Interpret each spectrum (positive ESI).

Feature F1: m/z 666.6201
666.6183:5[C45H80NO2+ (precursor)] 551.5023:100[C38H65NO+•] 369.3515:14[C27H45+]
ID: Tentative composition C45H80NO2+. Retention 10.8 min.

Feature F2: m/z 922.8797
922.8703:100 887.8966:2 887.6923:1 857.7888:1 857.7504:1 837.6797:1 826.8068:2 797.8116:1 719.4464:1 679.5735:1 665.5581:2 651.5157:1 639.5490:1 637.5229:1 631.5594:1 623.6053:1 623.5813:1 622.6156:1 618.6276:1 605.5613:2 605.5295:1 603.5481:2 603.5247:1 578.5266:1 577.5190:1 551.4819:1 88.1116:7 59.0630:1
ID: Tentative composition C58H116NO6+. Retention 10.8 min.

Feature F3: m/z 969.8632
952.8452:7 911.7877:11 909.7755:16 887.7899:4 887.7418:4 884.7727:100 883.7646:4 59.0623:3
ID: Tentative composition C61H113N2O6+. This ion alone may not settle the call. Retention 10.8 min.

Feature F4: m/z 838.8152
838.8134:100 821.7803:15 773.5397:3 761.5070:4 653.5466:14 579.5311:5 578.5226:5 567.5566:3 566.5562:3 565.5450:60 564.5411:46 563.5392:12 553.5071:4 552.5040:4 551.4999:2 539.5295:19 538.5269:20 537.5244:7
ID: Tentative composition C53H106NO5+. The selected precursor is its M+2 isotope peak. Retention 10.9 min.

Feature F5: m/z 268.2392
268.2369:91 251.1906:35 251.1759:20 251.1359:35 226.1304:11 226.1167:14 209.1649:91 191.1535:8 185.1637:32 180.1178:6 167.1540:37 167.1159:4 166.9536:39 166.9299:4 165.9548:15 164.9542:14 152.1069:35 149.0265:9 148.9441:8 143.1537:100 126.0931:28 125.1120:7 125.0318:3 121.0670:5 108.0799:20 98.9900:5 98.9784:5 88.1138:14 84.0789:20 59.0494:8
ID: Neutral losses: C3H9N to 209.1649. Fragments with one fitting formula: 167.1540 C10H19N2+, 152.1069 C9H14NO+, 143.1537 C8H19N2+, 108.0799 C7H10N+, 59.0494 C3H7O+. Formula: undetermined. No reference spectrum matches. Retention 11.0 min.

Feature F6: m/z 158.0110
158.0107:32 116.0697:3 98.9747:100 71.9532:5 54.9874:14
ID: Reads as inorganic or metal-containing ion. Retention 11.2 min.

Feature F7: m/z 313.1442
313.1433:63[C19H21O4+ (precursor)] 269.0371:9 205.0848:27[C12H13O3+ (C7H8O lost)] 149.0219:100[C8H5O3+ (C11H16O lost)] 105.0268:4 91.0543:71[C7H7+] 88.1117:3 65.0405:4
ID: Tentative composition C19H21O4+. The call may need more than this one scan. Retention 11.4 min.
Ranked candidates for C19H20O4 [M+H]+: Benzyl butyl phthalate, CCCCOC(=O)c1ccccc1C(=O)OCc1ccccc1, p=55% | not listed, p=45%

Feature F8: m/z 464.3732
464.3708:100[C28H50NO4+ (precursor)] 447.3288:2 447.1366:3 431.0919:4 429.1017:3 404.0208:2 343.0062:3 301.1537:2 301.1362:2 300.8934:2 149.0167:2 89.1154:2 88.1125:7[C5H14N+] 74.0964:57[C4H12N+]
ID: Tentative composition C28H50NO4+. This scan alone may not settle the call. Retention 11.4 min.

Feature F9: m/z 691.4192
691.4174:33[C40H60NaO8+ (precursor)] 413.2650:100 301.1396:30[C16H22NaO4+]
ID: Tentative composition C40H60NaO8+. Retention 11.4 min.

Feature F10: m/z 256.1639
256.1667:77[C12H22N3O3+ (precursor)] 239.1390:100[C12H19N2O3+ (NH3 lost)] 226.1401:3 215.0316:4 214.1555:23 214.0806:5 199.9652:5 197.1263:5 197.0936:8 196.1418:4 196.0006:4 195.9529:11 195.1170:3 173.1282:9[C8H17N2O2+ (C4H5NO lost)] 173.0873:3 172.0977:4 171.1135:4 169.1016:4 163.0747:91[C10H11O2+ (C2H11N3O lost)] 155.0822:7 155.0422:4 154.9774:26 152.0720:5 135.9654:4 133.0836:6 127.0866:38[C6H11N2O+ (C6H11NO2 lost)] 117.0887:5 113.9492:16 105.0332:31[C7H5O+ (C5H17N3O2 lost)] 102.0921:3 101.1091:5 89.0601:4 88.1129:5 85.0402:10[C3H5N2O+ (C9H17NO2 lost)] 84.0804:12[C5H10N+ (C7H12N2O3 lost)] 59.0517:7
ID: Tentative composition C12H22N3O3+. Retention 12.0 min.

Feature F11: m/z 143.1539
143.1532:100[C8H19N2+ (precursor)] 125.1053:1 102.0910:3 101.1069:13[C5H13N2+ (C3H6 lost)] 84.0812:6[C5H10N+ (C3H9N lost)] 60.0466:1 59.0622:11
ID: C8H19N2+; most likely C8H18N2 as [M+H]+. No structure assigned. Class: Organonitrogen compounds. Retention 12.2 min.
Ranked candidates for C8H18N2 [M+H]+: N,N'-di(propan-2-yl)ethene-1,2-diamine, CC(C)NC=CNC(C)C, p=6% | N,N'-di(propan-2-yl)ethanimidamide, CC(=NC(C)C)NC(C)C, p=6% | not listed, p=88%

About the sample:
Sample origin: Mus musculus
Run details: method: QTOF positive mode; material: macrophages; genotype: RAGE knockout; treatment: BSA (control)
Dataset: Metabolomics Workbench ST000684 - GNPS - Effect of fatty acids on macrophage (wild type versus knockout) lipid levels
